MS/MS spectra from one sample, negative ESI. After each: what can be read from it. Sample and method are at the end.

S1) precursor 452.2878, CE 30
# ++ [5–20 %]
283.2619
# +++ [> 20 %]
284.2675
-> Ion formula probably C22H44O7P-. The selected precursor is its M+1 isotope peak. RT = 581 s

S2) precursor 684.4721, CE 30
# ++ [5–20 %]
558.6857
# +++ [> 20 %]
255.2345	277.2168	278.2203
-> Ion formula C38H68O8P-; adduct and structure open. The selected precursor is its M+1 isotope peak. RT = 583 s

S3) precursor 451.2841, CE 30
# + [≤ 5 %]
185.0218
# +++ [> 20 %]
283.2643 [C18H35O2-]
-> Ion C22H44O7P-, likely [M-H]- of C22H45O7P; structure open. (p = 0.88). RT = 582 s.
Structure candidates for C22H45O7P [M-H]-, most likely first: CCCCCCCCCCCCCCCCCC(=O)OCC(O)COP(=O)(O)OC 41%; (2-methoxy-3-phosphonooxypropyl) octadecanoate, CCCCCCCCCCCCCCCCCC(=O)OCC(COP(=O)(O)O)OC 5%; 2-(1-phosphonooxyethoxy)ethyl octadecanoate, CCCCCCCCCCCCCCCCCC(=O)OCCOC(C)OP(=O)(O)O 3%; other 51%

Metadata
Organism or sample type: Ipomoea batatas
Mass spectrometer: Shimadzu LCMS-9030
Strain: Jane
Material: leaves
Extract: 80% methanol
Method: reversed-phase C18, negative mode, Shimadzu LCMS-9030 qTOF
Run details: sample source: leaves Biological Replication; number: 4
Study: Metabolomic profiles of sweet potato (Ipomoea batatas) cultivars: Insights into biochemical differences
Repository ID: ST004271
